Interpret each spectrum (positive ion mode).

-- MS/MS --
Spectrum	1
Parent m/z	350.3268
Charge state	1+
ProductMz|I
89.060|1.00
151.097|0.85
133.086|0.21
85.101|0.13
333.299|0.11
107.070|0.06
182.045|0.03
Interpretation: Tentatively 2-[2-(2-tridecoxyethoxy)ethoxy]ethanol, CCCCCCCCCCCCCOCCOCCOCCO or a related isomer (C19H40O4, [M+NH4]+). Likely class: Organooxygen compounds. (p = 0.56). Retention time: 5.6 min.
Chance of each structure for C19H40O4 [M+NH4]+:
- 2-[2-(2-tridecoxyethoxy)ethoxy]ethanol, CCCCCCCCCCCCCOCCOCCOCCO (0.56)
- 2-[2-[2-(11-methyldodecoxy)ethoxy]ethoxy]ethanol, CC(C)CCCCCCCCCCOCCOCCOCCO (0.07)
- something else (0.37)
Peaks:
- 333.299 C19H41O4+ (NH3 lost)
- 151.097 C6H15O4+
- 107.070 C4H11O3+
- 85.101 C6H13+

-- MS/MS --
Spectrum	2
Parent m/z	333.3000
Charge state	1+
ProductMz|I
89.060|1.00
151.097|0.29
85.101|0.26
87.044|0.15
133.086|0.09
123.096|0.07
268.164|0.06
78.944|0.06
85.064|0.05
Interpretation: Tentatively 2-[2-(2-tridecoxyethoxy)ethoxy]ethanol, CCCCCCCCCCCCCOCCOCCOCCO or a related isomer (C19H40O4, [M+H]+). Likely class: Organooxygen compounds. (p = 0.60). Retention time: 5.6 min.
Chance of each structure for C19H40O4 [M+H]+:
- 2-[2-(2-tridecoxyethoxy)ethoxy]ethanol, CCCCCCCCCCCCCOCCOCCOCCO (0.60)
- 2-[2-[2-(11-methyldodecoxy)ethoxy]ethoxy]ethanol, CC(C)CCCCCCCCCCOCCOCCOCCO (0.04)
- something else (0.36)
Peaks:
- 151.097 C6H15O4+
- 87.044 C4H7O2+
- 85.101 C6H13+
- 85.064 C5H9O+

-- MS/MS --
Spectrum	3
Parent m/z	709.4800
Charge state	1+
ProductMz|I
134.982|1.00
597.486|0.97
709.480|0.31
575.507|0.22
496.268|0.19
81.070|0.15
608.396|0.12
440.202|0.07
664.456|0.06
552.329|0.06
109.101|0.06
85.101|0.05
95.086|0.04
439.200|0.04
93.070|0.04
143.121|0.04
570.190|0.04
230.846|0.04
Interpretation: C38H71NaO8P+; most likely C38H71O8P as [M+Na]+. No structure assigned. Retention time: 5.7 min.

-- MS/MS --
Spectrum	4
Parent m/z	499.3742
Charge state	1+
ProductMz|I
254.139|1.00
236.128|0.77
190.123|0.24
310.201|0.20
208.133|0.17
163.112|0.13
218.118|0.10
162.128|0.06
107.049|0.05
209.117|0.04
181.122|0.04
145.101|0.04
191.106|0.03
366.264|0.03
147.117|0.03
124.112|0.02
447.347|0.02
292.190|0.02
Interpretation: Ion formula probably C27H51N2O6+. (p = 0.61). Retention time: 5.7 min.
Peaks:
- 310.201 C17H28NO4+
- 254.139 C13H20NO4+
- 236.128 C13H18NO3+
- 218.118 C13H16NO2+
- 209.117 C12H17O3+
- 208.133 C12H18NO2+
- 190.123 C12H16NO+
- 163.112 C11H15O+
- 162.128 C11H16N+
- 107.049 C7H7O+

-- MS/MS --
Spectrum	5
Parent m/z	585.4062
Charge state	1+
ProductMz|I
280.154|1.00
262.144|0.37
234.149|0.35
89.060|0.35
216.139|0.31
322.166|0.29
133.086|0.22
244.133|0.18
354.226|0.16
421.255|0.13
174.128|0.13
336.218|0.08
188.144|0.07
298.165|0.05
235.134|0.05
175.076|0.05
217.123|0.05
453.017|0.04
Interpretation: Fragments with one fitting formula: 174.128 C12H16N+, 89.060 C4H9O2+. Possible markers: 89.060 (polyethylene glycol unit). No formula scored well. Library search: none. Retention time: 5.7 min.

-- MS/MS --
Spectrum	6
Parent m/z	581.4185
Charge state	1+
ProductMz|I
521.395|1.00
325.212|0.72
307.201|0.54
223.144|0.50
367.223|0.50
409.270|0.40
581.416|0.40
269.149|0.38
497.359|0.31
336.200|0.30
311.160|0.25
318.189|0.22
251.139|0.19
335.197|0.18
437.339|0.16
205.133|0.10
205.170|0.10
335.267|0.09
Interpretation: Tentative formulas, best first: C32H57N2O7+, score 0.17. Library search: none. Retention time: 5.7 min.

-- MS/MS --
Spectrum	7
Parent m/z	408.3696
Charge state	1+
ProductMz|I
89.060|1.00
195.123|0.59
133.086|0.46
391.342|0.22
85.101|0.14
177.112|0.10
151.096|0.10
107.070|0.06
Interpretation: Tentatively 2-[2-[2-(2-tetradecoxyethoxy)ethoxy]ethoxy]ethanol, CCCCCCCCCCCCCCOCCOCCOCCOCCO or a related isomer (C22H46O5, [M+NH4]+). Likely class: Organooxygen compounds. (p = 0.69). Retention time: 5.7 min.
Chance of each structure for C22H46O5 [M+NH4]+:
- 2-[2-[2-(2-tetradecoxyethoxy)ethoxy]ethoxy]ethanol, CCCCCCCCCCCCCCOCCOCCOCCOCCO (0.69)
- something else (0.31)
Peaks:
- 391.342 C22H47O5+ (NH3 lost)
- 195.123 C8H19O5+
- 151.096 C6H15O4+
- 107.070 C4H11O3+
- 85.101 C6H13+

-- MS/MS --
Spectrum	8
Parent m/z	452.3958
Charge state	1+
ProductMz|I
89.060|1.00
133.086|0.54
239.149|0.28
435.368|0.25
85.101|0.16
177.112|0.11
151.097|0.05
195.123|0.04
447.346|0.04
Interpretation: [M+NH4]+ of C24H50O6; probably CCCCCCCCCCCCCCOCCOCCOCCOCCOCCO or a near isomer. Likely class: Organooxygen compounds. (p = 0.73). Retention time: 5.7 min.
Chance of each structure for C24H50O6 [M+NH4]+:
- CCCCCCCCCCCCCCOCCOCCOCCOCCOCCO (0.73)
- something else (0.27)
Peaks:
- 435.368 C24H51O6+ (NH3 lost)
- 239.149 C10H23O6+
- 151.097 C6H15O4+
- 85.101 C6H13+

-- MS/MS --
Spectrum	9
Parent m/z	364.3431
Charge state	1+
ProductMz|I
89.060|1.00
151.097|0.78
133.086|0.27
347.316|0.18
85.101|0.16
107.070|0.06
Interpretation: Tentatively 2-[2-(2-tetradecoxyethoxy)ethoxy]ethanol, CCCCCCCCCCCCCCOCCOCCOCCO or a related isomer (C20H42O4, [M+NH4]+). Likely class: Organooxygen compounds. (p = 0.61). Retention time: 5.7 min.
Chance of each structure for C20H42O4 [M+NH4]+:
- 2-[2-(2-tetradecoxyethoxy)ethoxy]ethanol, CCCCCCCCCCCCCCOCCOCCOCCO (0.61)
- something else (0.39)
Peaks:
- 347.316 C20H43O4+ (NH3 lost)
- 151.097 C6H15O4+
- 107.070 C4H11O3+
- 85.101 C6H13+

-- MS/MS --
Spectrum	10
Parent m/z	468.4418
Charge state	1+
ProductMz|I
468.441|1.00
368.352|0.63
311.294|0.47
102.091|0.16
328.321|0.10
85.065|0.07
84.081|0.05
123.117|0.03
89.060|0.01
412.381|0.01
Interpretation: [M+H]+ of C29H57NO3; probably CCCCCCCCCCCCCCCCCC(=O)OCCN1C(C)(C)CC(O)CC1(C)C or a near isomer. Likely class: Fatty Acyls. (p = 0.71). Retention time: 5.7 min.
Chance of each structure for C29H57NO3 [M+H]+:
- CCCCCCCCCCCCCCCCCC(=O)OCCN1C(C)(C)CC(O)CC1(C)C (0.71)
- something else (0.29)
Peaks:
- 468.441 precursor
- 368.352 C23H46NO2+
- 328.321 C20H42NO2+
- 311.294 C20H39O2+
- 123.117 C9H15+
- 102.091 C5H12NO+
- 85.065 C5H9O+
- 84.081 C5H10N+

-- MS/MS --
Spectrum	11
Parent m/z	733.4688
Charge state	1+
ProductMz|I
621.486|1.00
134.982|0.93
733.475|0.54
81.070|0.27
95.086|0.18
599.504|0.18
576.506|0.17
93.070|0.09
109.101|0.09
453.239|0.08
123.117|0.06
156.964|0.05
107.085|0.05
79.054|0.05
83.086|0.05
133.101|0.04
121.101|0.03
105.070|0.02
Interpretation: Fragments with one fitting formula: 123.117 C9H15+, 109.101 C8H13+, 107.085 C8H11+, 95.086 C7H11+, 93.070 C7H9+, 81.070 C6H9+. No formula scored well. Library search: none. Retention time: 5.8 min.

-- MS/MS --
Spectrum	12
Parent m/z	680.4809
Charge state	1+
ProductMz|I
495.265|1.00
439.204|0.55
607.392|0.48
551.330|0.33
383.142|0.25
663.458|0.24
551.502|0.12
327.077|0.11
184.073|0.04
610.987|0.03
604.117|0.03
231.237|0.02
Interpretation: Tentatively Tris(2,4-di-tert-butylphenyl)phosphate, CC(C)(C)c1ccc(OP(=O)(Oc2ccc(C(C)(C)C)cc2C(C)(C)C)Oc2ccc(C(C)(C)C)cc2C(C)(C)C)c(C(C)(C)C)c1 (C42H63O4P, [M+NH4]+). Likely class: Organic phosphoric acids and derivatives. (p = 0.58). Retention time: 5.8 min.
Chance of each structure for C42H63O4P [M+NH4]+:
- Tris(2,4-di-tert-butylphenyl)phosphate, CC(C)(C)c1ccc(OP(=O)(Oc2ccc(C(C)(C)C)cc2C(C)(C)C)Oc2ccc(C(C)(C)C)cc2C(C)(C)C)c(C(C)(C)C)c1 (0.58)
- something else (0.42)
Peaks:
- 663.458 C42H64O4P+ (NH3 lost)
- 607.392 C38H56O4P+ (C4H11N lost)
- 551.330 C34H48O4P+
- 495.265 C30H40O4P+
- 439.204 C26H32O4P+
- 383.142 C22H24O4P+
- 327.077 C18H16O4P+

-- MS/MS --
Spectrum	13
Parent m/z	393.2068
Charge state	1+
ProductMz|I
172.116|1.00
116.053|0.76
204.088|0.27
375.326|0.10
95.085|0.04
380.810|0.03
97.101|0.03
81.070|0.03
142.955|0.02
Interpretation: C18H37N2OS3+; most likely C18H36N2OS3 as [M+H]+. No structure assigned. (p = 0.75). Retention time: 5.8 min.
Chance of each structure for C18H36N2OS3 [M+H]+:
- CCCCN(CCCC)C(=O)SSC(=S)N(CCCC)CCCC (in silico) (0.10)
- CCCCN(CCCC)C(=S)S(=O)C(=S)N(CCCC)CCCC (in silico) (0.05)
- something else (0.85)
Peaks:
- 204.088 C9H18NS2+
- 172.116 C9H18NS+
- 116.053 C5H10NS+

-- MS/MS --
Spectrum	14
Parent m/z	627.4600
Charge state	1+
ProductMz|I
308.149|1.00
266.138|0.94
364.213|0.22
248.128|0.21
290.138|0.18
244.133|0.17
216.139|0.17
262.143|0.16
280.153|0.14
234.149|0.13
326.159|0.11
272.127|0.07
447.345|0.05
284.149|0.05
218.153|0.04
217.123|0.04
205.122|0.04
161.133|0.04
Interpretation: Ion formula probably C37H64NaO6+. Another ion of the same compound would help confirm this. Some main peaks are unassigned, so the spectrum may be mixed. Retention time: 5.8 min.

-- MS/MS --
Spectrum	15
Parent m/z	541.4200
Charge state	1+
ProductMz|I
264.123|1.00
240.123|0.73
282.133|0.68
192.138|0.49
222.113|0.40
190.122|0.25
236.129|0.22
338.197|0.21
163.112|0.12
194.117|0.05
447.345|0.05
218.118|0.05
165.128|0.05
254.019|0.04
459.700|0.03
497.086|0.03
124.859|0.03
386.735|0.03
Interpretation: Tentative formulas, best first: C30H57N2O6+, score 0.25. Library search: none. Retention time: 5.8 min.

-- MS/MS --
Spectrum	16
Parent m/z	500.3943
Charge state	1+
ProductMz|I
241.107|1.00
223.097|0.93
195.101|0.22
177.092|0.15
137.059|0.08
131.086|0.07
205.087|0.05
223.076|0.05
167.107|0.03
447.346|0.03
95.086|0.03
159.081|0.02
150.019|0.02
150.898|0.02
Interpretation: Tentative formulas, best first: C28H54NO6+, score 0.87. If C28H54NO6+: peaks explained: 241.107 C12H17O5+, 223.097 C12H15O4+, 205.087 C12H13O3+, 195.101 C11H15O3+, 177.092 C11H13O2+, 137.059 C8H9O2+, 131.086 C10H11+. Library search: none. Retention time: 5.8 min.

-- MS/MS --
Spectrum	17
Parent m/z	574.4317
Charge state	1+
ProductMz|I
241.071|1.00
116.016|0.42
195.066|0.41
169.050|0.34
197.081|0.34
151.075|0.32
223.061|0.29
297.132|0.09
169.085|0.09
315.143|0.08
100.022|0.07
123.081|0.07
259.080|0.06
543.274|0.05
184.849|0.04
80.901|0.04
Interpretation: C31H60NO8+; most likely C31H56O8 as [M+NH4]+. No structure assigned. (p = 0.79). Retention time: 5.8 min.
Peaks:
- 315.143 C15H23O7+
- 259.080 C11H15O7+
- 241.071 C11H13O6+
- 223.061 C11H11O5+
- 197.081 C10H13O4+
- 195.066 C10H11O4+
- 169.085 C9H13O3+
- 169.050 C8H9O4+
- 151.075 C9H11O2+
- 123.081 C8H11O+

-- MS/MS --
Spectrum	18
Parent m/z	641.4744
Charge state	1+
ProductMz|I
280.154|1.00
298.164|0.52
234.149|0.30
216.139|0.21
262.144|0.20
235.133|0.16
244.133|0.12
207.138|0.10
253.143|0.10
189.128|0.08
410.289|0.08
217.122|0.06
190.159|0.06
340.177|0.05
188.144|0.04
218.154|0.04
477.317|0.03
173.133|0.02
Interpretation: Ion formula probably C35H65N2O8+. (p = 0.67). Retention time: 5.9 min.
Peaks:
- 410.289 C23H40NO5+
- 340.177 C17H26NO6+
- 298.164 C15H24NO5+
- 280.154 C15H22NO4+
- 262.144 C15H20NO3+
- 253.143 C14H21O4+
- 244.133 C15H18NO2+
- 235.133 C14H19O3+
- 234.149 C14H20NO2+
- 217.122 C14H17O2+
- 216.139 C14H18NO+
- 207.138 C13H19O2+
- 190.159 C13H20N+
- 189.128 C13H17O+
- 188.144 C13H18N+

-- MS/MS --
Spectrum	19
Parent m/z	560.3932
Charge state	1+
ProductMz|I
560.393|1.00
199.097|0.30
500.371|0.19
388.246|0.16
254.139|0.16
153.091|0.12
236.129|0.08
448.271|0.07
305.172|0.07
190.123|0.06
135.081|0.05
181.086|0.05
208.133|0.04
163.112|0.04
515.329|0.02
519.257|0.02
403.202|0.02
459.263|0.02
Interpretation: C31H55NNaO6+; most likely C31H55NO6 as [M+Na]+. No structure assigned. Another ion of the same compound would help confirm this. (p = 0.71). Retention time: 5.9 min.
Peaks:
- 560.393 precursor
- 500.371 C29H51NNaO4+ (C2H4O2 lost)
- 388.246 C21H35NNaO4+
- 305.172 C16H26NaO4+
- 254.139 C13H20NO4+
- 236.129 C13H18NO3+
- 208.133 C12H18NO2+
- 199.097 C10H15O4+
- 190.123 C12H16NO+
- 181.086 C10H13O3+
- 163.112 C11H15O+
- 153.091 C9H13O2+
- 135.081 C9H11O+

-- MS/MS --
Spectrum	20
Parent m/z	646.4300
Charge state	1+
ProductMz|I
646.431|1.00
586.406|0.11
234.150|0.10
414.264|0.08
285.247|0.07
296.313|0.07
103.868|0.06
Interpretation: Tentatively Myxovirescin A, CCCC1OC(=O)C(C)CC(C)CCCCC(=O)CCCC(CC)C=CC=C(COC)CCC(O)C(O)CC(O)CNC1=O or a related isomer (C35H61NO8, [M+Na]+). (p = 0.51). Retention time: 5.9 min.
Peaks:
- 646.431 precursor
- 586.406 C33H57NNaO6+ (C2H4O2 lost)
- 414.264 C23H37NNaO4+
- 285.247 C20H31N+•
- 234.150 C14H20NO2+

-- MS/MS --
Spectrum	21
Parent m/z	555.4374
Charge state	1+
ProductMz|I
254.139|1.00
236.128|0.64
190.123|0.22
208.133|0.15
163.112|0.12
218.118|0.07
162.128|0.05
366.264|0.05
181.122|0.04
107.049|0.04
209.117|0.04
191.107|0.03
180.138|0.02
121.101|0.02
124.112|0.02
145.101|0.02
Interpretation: Ion formula probably C31H59N2O6+. (p = 0.57). Retention time: 5.9 min.
Peaks:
- 366.264 C21H36NO4+
- 254.139 C13H20NO4+
- 236.128 C13H18NO3+
- 218.118 C13H16NO2+
- 208.133 C12H18NO2+
- 190.123 C12H16NO+
- 181.122 C11H17O2+
- 163.112 C11H15O+
- 162.128 C11H16N+
- 107.049 C7H7O+

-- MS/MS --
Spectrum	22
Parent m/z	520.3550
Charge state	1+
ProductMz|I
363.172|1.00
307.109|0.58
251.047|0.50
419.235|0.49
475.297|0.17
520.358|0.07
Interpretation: Tentatively bis(2,4-ditert-butylphenyl) ethyl phosphate, CCOP(=O)(Oc1ccc(C(C)(C)C)cc1C(C)(C)C)Oc1ccc(C(C)(C)C)cc1C(C)(C)C (C30H47O4P, [M+NH4]+). (p = 0.65). Retention time: 5.9 min.
Chance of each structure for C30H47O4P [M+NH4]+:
- bis(2,4-ditert-butylphenyl) ethyl phosphate, CCOP(=O)(Oc1ccc(C(C)(C)C)cc1C(C)(C)C)Oc1ccc(C(C)(C)C)cc1C(C)(C)C (0.65)
- something else (0.35)
Peaks:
- 520.358 precursor
- 475.297 C28H44O4P+ (C2H7N lost)
- 419.235 C24H36O4P+
- 363.172 C20H28O4P+
- 307.109 C16H20O4P+
- 251.047 C12H12O4P+

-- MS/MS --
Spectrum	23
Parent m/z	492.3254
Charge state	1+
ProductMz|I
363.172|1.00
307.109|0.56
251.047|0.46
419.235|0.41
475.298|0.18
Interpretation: Tentatively bis(2,4-ditert-butylphenyl) hydrogen phosphate, CC(C)(C)c1ccc(OP(=O)(O)Oc2ccc(C(C)(C)C)cc2C(C)(C)C)c(C(C)(C)C)c1 (C28H43O4P, [M+NH4]+). Likely class: Organic phosphoric acids and derivatives. (p = 0.64). Retention time: 5.9 min.
Chance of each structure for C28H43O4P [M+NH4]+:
- bis(2,4-ditert-butylphenyl) hydrogen phosphate, CC(C)(C)c1ccc(OP(=O)(O)Oc2ccc(C(C)(C)C)cc2C(C)(C)C)c(C(C)(C)C)c1 (0.64)
- bis(2,6-ditert-butylphenyl) hydrogen phosphate, CC(C)(C)c1cccc(C(C)(C)C)c1OP(=O)(O)Oc1c(C(C)(C)C)cccc1C(C)(C)C (0.04)
- bis(3,5-ditert-butylphenyl) hydrogen phosphate, CC(C)(C)c1cc(OP(=O)(O)Oc2cc(C(C)(C)C)cc(C(C)(C)C)c2)cc(C(C)(C)C)c1 (0.03)
- something else (0.29)
Peaks:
- 475.298 C28H44O4P+ (NH3 lost)
- 419.235 C24H36O4P+ (C4H11N lost)
- 363.172 C20H28O4P+
- 307.109 C16H20O4P+
- 251.047 C12H12O4P+

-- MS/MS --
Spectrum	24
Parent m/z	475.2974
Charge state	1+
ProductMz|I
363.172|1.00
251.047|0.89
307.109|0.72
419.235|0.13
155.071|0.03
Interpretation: Tentatively bis(2,4-ditert-butylphenyl) hydrogen phosphate, CC(C)(C)c1ccc(OP(=O)(O)Oc2ccc(C(C)(C)C)cc2C(C)(C)C)c(C(C)(C)C)c1 (C28H43O4P, [M+H]+). Likely class: Organic phosphoric acids and derivatives. (p = 0.59). Retention time: 5.9 min.
Chance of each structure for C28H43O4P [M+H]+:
- bis(2,4-ditert-butylphenyl) hydrogen phosphate, CC(C)(C)c1ccc(OP(=O)(O)Oc2ccc(C(C)(C)C)cc2C(C)(C)C)c(C(C)(C)C)c1 (0.59)
- something else (0.41)
Peaks:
- 419.235 C24H36O4P+ (C4H8 lost)
- 363.172 C20H28O4P+
- 307.109 C16H20O4P+
- 251.047 C12H12O4P+

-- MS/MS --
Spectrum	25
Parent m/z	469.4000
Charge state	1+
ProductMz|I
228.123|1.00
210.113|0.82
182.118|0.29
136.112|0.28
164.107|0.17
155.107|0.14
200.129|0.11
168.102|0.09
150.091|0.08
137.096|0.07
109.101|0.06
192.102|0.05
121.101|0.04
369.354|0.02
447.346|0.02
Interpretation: Ion formula probably C27H53N2O4+. Another ion of the same compound would help confirm this. (p = 0.54). Retention time: 5.9 min.
Peaks:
- 228.123 C11H18NO4+
- 210.113 C11H16NO3+
- 200.129 C10H18NO3+
- 192.102 C11H14NO2+
- 182.118 C10H16NO2+
- 168.102 C9H14NO2+
- 164.107 C10H14NO+
- 155.107 C9H15O2+
- 150.091 C9H12NO+
- 137.096 C9H13O+
- 136.112 C9H14N+
- 121.101 C9H13+
- 109.101 C8H13+

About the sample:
Source: Zea mays
MS platform: Q-Exactive
Preparation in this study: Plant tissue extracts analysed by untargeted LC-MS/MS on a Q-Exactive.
Time: time point T4
Material: root
Treatment: uninoculated control
Dataset: Corn Time Laps II
